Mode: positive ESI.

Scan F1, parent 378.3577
196.126 (312), 195.123 (534), 151.097 (658, C6H15O4+), 134.090 (109), 133.086 (275), 107.071 (52, C4H11O3+), 90.064 (147), 89.060 (999), 73.029 (43, C3H5O2+)
Tentative composition C21H48NO4+. Estimated probability 0.62. Elutes at 468 s.
Structure candidates for C21H44O4 [M+NH4]+, most likely first: 2-[2-(2-pentadecoxyethoxy)ethoxy]ethanol, CCCCCCCCCCCCCCCOCCOCCOCCO, p=0.47; not listed, p=0.53

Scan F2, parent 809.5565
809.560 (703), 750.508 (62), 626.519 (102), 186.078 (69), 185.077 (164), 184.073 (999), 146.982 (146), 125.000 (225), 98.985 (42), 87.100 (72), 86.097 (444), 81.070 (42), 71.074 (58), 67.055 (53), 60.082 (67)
Fragments with one fitting formula: 86.097 C5H12N+, 67.055 C5H7+, 60.082 C3H10N+. Elutes at 477 s.

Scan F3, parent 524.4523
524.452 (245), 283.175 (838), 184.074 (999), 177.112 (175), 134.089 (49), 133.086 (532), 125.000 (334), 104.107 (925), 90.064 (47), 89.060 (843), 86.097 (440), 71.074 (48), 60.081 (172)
Fragments with one fitting formula: 133.086 C6H13O3+, 104.107 C5H14NO+, 89.060 C4H9O2+, 86.097 C5H12N+, 60.081 C3H10N+. Elutes at 487 s.

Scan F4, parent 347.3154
151.097 (793, C6H15O4+), 133.086 (58), 107.070 (51, C4H11O3+), 89.060 (999), 81.071 (40, C6H9+)
[M+H]+ of C20H42O4; probably 2-[2-(2-tetradecoxyethoxy)ethoxy]ethanol, CCCCCCCCCCCCCCOCCOCCOCCO or a near isomer. Estimated probability 0.74. Elutes at 488 s.
Structure candidates for C20H42O4 [M+H]+, most likely first: 2-[2-(2-tetradecoxyethoxy)ethoxy]ethanol, CCCCCCCCCCCCCCOCCOCCOCCO, p=0.74; not listed, p=0.26

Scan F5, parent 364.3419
151.097 (999, C6H15O4+), 133.086 (104), 89.060 (669), 57.071 (61, C4H9+)
Tentatively 2-[2-(2-tetradecoxyethoxy)ethoxy]ethanol, CCCCCCCCCCCCCCOCCOCCOCCO or a related isomer (C20H42O4, [M+NH4]+). Estimated probability 0.51. Elutes at 495 s.
Structure candidates for C20H42O4 [M+NH4]+, most likely first: 2-[2-(2-tetradecoxyethoxy)ethoxy]ethanol, CCCCCCCCCCCCCCOCCOCCOCCO, p=0.43; 2-[2-(2-tetradecan-2-yloxyethoxy)ethoxy]ethanol, CCCCCCCCCCCCC(C)OCCOCCOCCO, p=0.05; not listed, p=0.52

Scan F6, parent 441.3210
441.320 (128, precursor), 381.300 (846, C23H41O4+ (loss of C2H4O2)), 265.253 (351, C18H33O+), 247.242 (82, C18H31+), 159.065 (999, C7H11O4+), 149.132 (102, C11H17+), 135.117 (202, C10H15+), 123.117 (72, C9H15+), 121.101 (138, C9H13+), 117.055 (89, C5H9O3+), 109.101 (224, C8H13+), 107.086 (84, C8H11+), 97.102 (193, C7H13+), 95.086 (428, C7H11+), 93.070 (163, C7H9+), 83.086 (264, C6H11+), 81.070 (414, C6H9+), 79.055 (134, C6H7+), 71.086 (47, C5H11+), 69.071 (500, C5H9+), 67.055 (347, C5H7+), 57.071 (171, C4H9+), 57.034 (45, C3H5O+), 55.055 (345, C4H7+)
Likely formula C25H44O6 ([M+H]+, ion C25H45O6+). Likely class: Glycerolipids. Estimated probability 0.97. Elutes at 496 s.

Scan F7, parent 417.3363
417.336 (798, precursor), 399.325 (564), 381.315 (216, C27H41O+ (loss of 2 H2O)), 353.320 (208, C26H41+ (loss of CH2O2 + H2O)), 315.304 (104, C23H39+), 263.237 (458, C18H31O+), 245.226 (214), 184.073 (122), 171.117 (94, C13H15+), 161.132 (113, C12H17+), 159.117 (104, C12H15+), 155.010 (966), 149.133 (111, C11H17+), 147.116 (198), 145.101 (319, C11H13+), 135.117 (286, C10H15+), 133.101 (275, C10H13+), 131.086 (92, C10H11+), 123.117 (107, C9H15+), 121.101 (356, C9H13+), 119.086 (298, C9H11+), 109.101 (512, C8H13+), 107.086 (432, C8H11+), 105.070 (314, C8H9+), 98.984 (556), 97.102 (123, C7H13+), 95.086 (999, C7H11+), 93.070 (434, C7H9+), 83.086 (358, C6H11+), 81.070 (943, C6H9+), 79.055 (238, C6H7+), 71.086 (129, C5H11+), 69.070 (359, C5H9+), 67.055 (627, C5H7+), 57.071 (269, C4H9+), 55.055 (229, C4H7+)
Tentative composition C27H45O3+. Estimated probability 0.86. Elutes at 505 s.
Structure candidates for C27H44O3 [M+H]+, most likely first: Calcitriol, C=C1C(=CC=C2CCCC3(C)C2CCC3C(C)CCCC(C)(C)O)CC(O)CC1O, p=0.32; C=C1CCC(O)C(O)C1=CC=C1CCCC2(C)C1CCC2C(C)CCCC(C)(C)O, p=0.05; Secalciferol, C=C1CCC(O)CC1=CC=C1CCCC2(C)C1CCC2C(C)CCC(O)C(C)(C)O, p=0.05; not listed, p=0.58

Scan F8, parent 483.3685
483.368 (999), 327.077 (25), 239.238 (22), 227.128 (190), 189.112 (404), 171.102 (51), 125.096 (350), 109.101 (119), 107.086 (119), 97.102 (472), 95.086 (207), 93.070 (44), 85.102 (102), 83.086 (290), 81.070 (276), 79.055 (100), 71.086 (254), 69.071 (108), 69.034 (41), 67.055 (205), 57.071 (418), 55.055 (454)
Tentative formulas, best first: C28H51O6+ 0.89. The first would be C28H50O6 as [M+H]+. Assuming C28H51O6+: peaks explained: 239.238 C16H31O+, 227.128 C12H19O4+, 189.112 C9H17O4+, 171.102 C9H15O3+, 125.096 C8H13O+, 109.101 C8H13+, 107.086 C8H11+, 97.102 C7H13+, 95.086 C7H11+, 93.070 C7H9+, 85.102 C6H13+, 83.086 C6H11+, 81.070 C6H9+, 79.055 C6H7+, 71.086 C5H11+, 69.071 C5H9+, 69.034 C4H5O+, 67.055 C5H7+, 57.071 C4H9+, 55.055 C4H7+. Elutes at 516 s.

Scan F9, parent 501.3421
381.300 (422, C23H41O4+), 265.252 (53), 159.065 (999, C7H11O4+), 121.101 (42, C9H13+), 117.055 (52, C5H9O3+), 109.101 (43, C8H13+), 97.102 (59, C7H13+), 95.086 (96, C7H11+), 93.070 (51, C7H9+), 83.086 (72, C6H11+), 81.070 (94, C6H9+), 69.070 (122, C5H9+), 67.055 (75, C5H7+), 57.034 (105, C3H5O+), 55.055 (94, C4H7+)
Likely formula C27H48O8 ([M+H]+, ion C27H49O8+). Estimated probability 0.98. Elutes at 529 s.
Structure candidates for C27H48O8 [M+H]+, most likely first: 2,3-diacetyloxypropyl 12-acetyloxyoctadecanoate, CCCCCCC(CCCCCCCCCCC(=O)OCC(COC(C)=O)OC(C)=O)OC(C)=O, p=0.30; CCCCCCCC(CCCCCCCCCC(=O)OCC(COC(C)=O)OC(C)=O)OC(C)=O, p=0.08; 1,3-diacetyloxypropan-2-yl 12-acetyloxyoctadecanoate, CCCCCCC(CCCCCCCCCCC(=O)OC(COC(C)=O)COC(C)=O)OC(C)=O, p=0.05; not listed, p=0.57

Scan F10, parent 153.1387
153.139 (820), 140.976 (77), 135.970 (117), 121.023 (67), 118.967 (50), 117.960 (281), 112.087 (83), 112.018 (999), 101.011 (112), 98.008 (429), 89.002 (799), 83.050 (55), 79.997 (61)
Ion formula C9H17N2+; adduct and structure open. Another ion of the same compound would help confirm this. Some main peaks are unassigned, so the spectrum may be mixed. Elutes at 536 s.

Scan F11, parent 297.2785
297.279 (195, precursor), 279.232 (185), 265.252 (451, C18H33O+ (loss of CH4O)), 256.263 (102), 247.242 (700, C18H31+ (loss of CH6O2)), 191.180 (72), 177.164 (110), 163.148 (185, C12H19+), 149.132 (319, C11H17+), 139.112 (89, C9H15O+), 137.133 (50, C10H17+), 135.117 (420, C10H15+), 125.096 (113, C8H13O+), 123.117 (94, C9H15+), 121.101 (411, C9H13+), 111.117 (218, C8H15+), 111.081 (178, C7H11O+), 109.102 (273, C8H13+), 107.086 (370, C8H11+), 100.076 (209), 97.102 (419, C7H13+), 97.065 (261, C6H9O+), 95.086 (530, C7H11+), 93.070 (441, C7H9+), 88.076 (50), 85.102 (189, C6H13+), 83.086 (573, C6H11+), 83.050 (50, C5H7O+), 81.070 (620, C6H9+), 79.055 (262, C6H7+), 72.045 (48), 71.086 (259, C5H11+), 69.071 (999, C5H9+), 67.055 (415, C5H7+), 57.071 (548, C4H9+), 55.055 (524, C4H7+)
Tentatively the lipid FA 18:1 methyl ester (C19H36O2, [M+H]+). Estimated probability 0.65. Elutes at 539 s.

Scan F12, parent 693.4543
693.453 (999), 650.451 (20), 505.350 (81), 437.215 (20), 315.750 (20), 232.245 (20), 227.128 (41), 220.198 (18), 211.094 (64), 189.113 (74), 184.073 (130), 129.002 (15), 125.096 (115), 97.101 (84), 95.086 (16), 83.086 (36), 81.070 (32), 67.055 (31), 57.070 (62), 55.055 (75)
Neutral losses: HNCO to 650.451. Fragments with one fitting formula: 97.101 C7H13+, 95.086 C7H11+, 83.086 C6H11+, 81.070 C6H9+, 67.055 C5H7+, 57.070 C4H9+, 55.055 C4H7+. Elutes at 545 s.

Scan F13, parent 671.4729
653.461 (228, C37H65O9+ (loss of H2O)), 555.021 (64), 483.367 (506), 415.232 (539, C21H35O8+), 397.221 (741), 325.322 (52), 290.327 (44), 227.128 (874, C12H19O4+), 189.112 (459, C9H17O4+), 171.102 (70, C9H15O3+), 153.091 (44, C9H13O2+), 143.106 (61, C8H15O2+), 135.080 (47, C9H11O+), 125.096 (869, C8H13O+), 109.101 (63, C8H13+), 107.086 (237, C8H11+), 97.102 (999, C7H13+), 95.086 (103, C7H11+), 83.086 (458, C6H11+), 81.070 (297, C6H9+), 79.055 (234, C6H7+), 71.086 (89, C5H11+), 69.070 (101, C5H9+), 67.055 (314, C5H7+), 57.071 (164, C4H9+), 55.055 (658, C4H7+)
Tentative composition C37H67O10+. Elutes at 545 s.

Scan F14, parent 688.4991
653.461 (225), 483.367 (530, C28H51O6+), 415.232 (390, C21H35O8+), 397.222 (575), 379.404 (91), 323.343 (92), 245.138 (43), 227.128 (999, C12H19O4+), 189.113 (370, C9H17O4+), 184.073 (130, C9H12O4+•), 171.101 (101, C9H15O3+), 153.091 (101, C9H13O2+), 135.081 (48, C9H11O+), 125.096 (743, C8H13O+), 109.102 (97, C8H13+), 107.086 (202, C8H11+), 97.102 (564, C7H13+), 95.086 (124, C7H11+), 85.102 (41, C6H13+), 83.086 (316, C6H11+), 81.070 (217, C6H9+), 79.055 (163, C6H7+), 71.086 (115, C5H11+), 69.070 (51, C5H9+), 67.055 (199, C5H7+), 57.071 (136, C4H9+), 55.055 (432, C4H7+)
Tentative composition C37H70NO10+. Elutes at 545 s.

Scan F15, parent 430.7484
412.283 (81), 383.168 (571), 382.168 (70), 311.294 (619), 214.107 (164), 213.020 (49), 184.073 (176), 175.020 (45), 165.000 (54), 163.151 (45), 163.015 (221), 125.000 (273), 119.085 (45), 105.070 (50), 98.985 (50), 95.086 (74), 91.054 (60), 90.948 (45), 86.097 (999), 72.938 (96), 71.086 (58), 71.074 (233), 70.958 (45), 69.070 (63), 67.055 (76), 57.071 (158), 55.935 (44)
Fragments with one fitting formula: 95.086 C7H11+, 91.054 C7H7+, 86.097 C5H12N+, 71.086 C5H11+, 69.070 C5H9+, 67.055 C5H7+, 57.071 C4H9+. Elutes at 557 s.

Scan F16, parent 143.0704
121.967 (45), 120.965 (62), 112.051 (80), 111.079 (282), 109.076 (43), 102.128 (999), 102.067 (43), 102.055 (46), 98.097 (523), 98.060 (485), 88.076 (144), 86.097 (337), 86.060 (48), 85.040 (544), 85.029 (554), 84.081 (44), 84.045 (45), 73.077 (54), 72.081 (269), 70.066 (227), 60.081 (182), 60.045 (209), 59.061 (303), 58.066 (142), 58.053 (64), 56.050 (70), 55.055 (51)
Fragments with one fitting formula: 98.060 C5H8NO+, 85.040 C3H5N2O+, 85.029 C4H5O2+, 73.077 C3H9N2+, 70.066 C4H8N+, 55.055 C4H7+. Elutes at 641 s.

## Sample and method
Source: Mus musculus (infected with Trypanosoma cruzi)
MS platform: Q Exactive
This injection: latitude and longitude as deposited: 35.19 N, 97.44 W; method: polar C18, positive mode, Q Exactive; health: acute Chagas disease; material: blood plasma; extract: methanol (100%); treatment: vehicle
Study: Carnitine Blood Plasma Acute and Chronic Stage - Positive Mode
